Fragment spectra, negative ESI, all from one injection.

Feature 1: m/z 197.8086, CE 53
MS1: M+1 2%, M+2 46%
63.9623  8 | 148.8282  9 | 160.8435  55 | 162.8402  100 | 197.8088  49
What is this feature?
Likely inorganic or metal-containing ion. A better scan would help confirm this. Estimated probability 0.78. It comes off at 29.4 min.

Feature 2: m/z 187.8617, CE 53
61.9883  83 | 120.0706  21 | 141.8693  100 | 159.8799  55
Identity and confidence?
Likely inorganic or metal-containing ion. A better scan would help confirm this. Estimated probability 0.78. It comes off at 29.4 min.

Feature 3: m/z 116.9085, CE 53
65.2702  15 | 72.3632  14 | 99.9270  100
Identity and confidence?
Likely inorganic or metal-containing ion. A better scan would help confirm this. Estimated probability 0.78. The spectrum may be mixed. It comes off at 29.4 min.

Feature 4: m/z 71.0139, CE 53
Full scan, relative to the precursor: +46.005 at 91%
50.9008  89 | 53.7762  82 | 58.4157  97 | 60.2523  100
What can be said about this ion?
Tentative composition C3H3O2-. Another ion of the same compound would help confirm this. Much of the strong signal is not assigned to this ion. It comes off at 29.4 min.

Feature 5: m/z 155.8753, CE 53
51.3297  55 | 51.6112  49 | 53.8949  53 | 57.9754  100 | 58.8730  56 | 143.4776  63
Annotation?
Likely inorganic or metal-containing ion. A better scan would help confirm this. Estimated probability 0.78. It comes off at 29.4 min.

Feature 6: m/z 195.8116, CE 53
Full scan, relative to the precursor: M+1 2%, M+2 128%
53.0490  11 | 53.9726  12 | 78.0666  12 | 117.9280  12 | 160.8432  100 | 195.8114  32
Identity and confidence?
Likely inorganic or metal-containing ion. Estimated probability 0.65. It comes off at 29.5 min.

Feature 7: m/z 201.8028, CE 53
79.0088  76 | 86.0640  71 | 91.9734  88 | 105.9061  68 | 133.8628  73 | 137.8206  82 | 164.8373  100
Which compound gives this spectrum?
Likely inorganic or metal-containing ion. Estimated probability 0.65. It comes off at 29.5 min.

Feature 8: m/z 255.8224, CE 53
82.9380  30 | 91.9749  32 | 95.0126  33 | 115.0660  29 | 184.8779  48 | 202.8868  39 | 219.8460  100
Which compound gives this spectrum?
Likely inorganic or metal-containing ion. Estimated probability 0.80. It comes off at 29.6 min.

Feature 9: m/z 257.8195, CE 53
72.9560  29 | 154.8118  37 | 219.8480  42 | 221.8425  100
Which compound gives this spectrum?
Likely inorganic or metal-containing ion. Estimated probability 0.80. It comes off at 29.6 min.

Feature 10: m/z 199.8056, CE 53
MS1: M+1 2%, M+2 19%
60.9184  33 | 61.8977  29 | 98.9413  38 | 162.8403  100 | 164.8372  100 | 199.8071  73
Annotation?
Likely inorganic or metal-containing ion. Estimated probability 0.65. It comes off at 29.7 min.

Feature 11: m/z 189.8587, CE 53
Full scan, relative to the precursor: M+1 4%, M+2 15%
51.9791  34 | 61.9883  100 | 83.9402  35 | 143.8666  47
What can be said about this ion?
Likely inorganic or metal-containing ion. Estimated probability 0.65. It comes off at 29.7 min.

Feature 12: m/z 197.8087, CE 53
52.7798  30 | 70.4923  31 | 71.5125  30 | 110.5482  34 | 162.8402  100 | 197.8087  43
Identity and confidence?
Likely inorganic or metal-containing ion. A better scan would help confirm this. Estimated probability 0.78. It comes off at 29.8 min.

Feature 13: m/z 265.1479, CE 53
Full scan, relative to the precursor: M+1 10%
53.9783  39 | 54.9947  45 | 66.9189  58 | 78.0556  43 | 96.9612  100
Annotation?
Tentative composition C12H25O4S-. A better scan would help confirm this. Much of the strong signal is not assigned to this ion. It comes off at 29.8 min.

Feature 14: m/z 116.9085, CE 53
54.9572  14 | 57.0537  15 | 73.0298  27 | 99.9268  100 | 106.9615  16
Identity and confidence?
Likely inorganic or metal-containing ion. Estimated probability 0.65. The spectrum may be mixed. It comes off at 29.8 min.

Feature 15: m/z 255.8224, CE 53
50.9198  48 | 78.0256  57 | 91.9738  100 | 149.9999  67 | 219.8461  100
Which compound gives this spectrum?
Likely inorganic or metal-containing ion. Estimated probability 0.65. It comes off at 30.0 min.

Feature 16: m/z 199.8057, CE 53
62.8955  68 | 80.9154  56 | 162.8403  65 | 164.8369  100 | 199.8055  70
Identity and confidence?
Likely inorganic or metal-containing ion. Estimated probability 0.65. It comes off at 30.1 min.

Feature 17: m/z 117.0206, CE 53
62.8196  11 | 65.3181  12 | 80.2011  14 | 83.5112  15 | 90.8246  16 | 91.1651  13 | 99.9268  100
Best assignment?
Likely inorganic or metal-containing ion. A better scan would help confirm this. Estimated probability 0.78. The spectrum may be mixed. It comes off at 30.1 min.

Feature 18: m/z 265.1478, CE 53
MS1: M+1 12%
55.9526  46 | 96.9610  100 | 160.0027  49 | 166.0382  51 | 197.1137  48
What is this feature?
Tentative composition C12H25O4S-. Much of the strong signal is not assigned to this ion. It comes off at 30.2 min.

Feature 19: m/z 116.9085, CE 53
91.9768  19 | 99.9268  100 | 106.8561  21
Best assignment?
Likely inorganic or metal-containing ion. A better scan would help confirm this. Estimated probability 0.78. The spectrum may be mixed. It comes off at 30.2 min.

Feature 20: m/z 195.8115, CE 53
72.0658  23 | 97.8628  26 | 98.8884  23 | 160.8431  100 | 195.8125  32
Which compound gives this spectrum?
Likely inorganic or metal-containing ion. Estimated probability 0.65. It comes off at 30.3 min.

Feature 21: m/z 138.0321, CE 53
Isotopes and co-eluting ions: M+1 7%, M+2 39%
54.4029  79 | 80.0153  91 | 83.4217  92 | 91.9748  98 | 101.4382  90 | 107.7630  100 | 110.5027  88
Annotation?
Tentative composition C3H9NO3P-. A better scan would help confirm this. Much of the strong signal is not assigned to this ion. It comes off at 30.3 min.

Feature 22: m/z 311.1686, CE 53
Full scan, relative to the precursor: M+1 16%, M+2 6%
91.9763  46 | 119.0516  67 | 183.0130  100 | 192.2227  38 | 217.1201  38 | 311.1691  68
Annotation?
C17H27O3S-; most likely C17H28O3S as [M-H]-. No structure assigned. A better scan would help confirm this. Estimated probability 0.83. It comes off at 30.3 min.
Structure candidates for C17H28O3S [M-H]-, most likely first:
4-undecan-3-ylbenzenesulfonic acid, CCCCCCCCC(CC)c1ccc(S(=O)(=O)O)cc1 14%
C11-LAS, CCCCCCC(CCCC)c1ccc(S(=O)(=O)O)cc1 6%
4-undecan-6-ylbenzenesulfonic acid, CCCCCC(CCCCC)c1ccc(S(=O)(=O)O)cc1 4%
none of these 76%
Peaks:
m/z 311.1691 C17H27O3S- (precursor)
m/z 183.0130 C8H7O3S-
m/z 119.0516 C8H7O-

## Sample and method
Organism: Rattus norvegicus
MS platform: Thermo Q Exactive Orbitrap
Study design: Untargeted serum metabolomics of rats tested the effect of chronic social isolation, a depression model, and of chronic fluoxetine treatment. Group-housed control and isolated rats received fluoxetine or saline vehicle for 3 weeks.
Material: serum
Dose: 15 mg/kg/day
Treatment: fluoxetine
Health: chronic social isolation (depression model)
Time: 3 weeks treatment
Data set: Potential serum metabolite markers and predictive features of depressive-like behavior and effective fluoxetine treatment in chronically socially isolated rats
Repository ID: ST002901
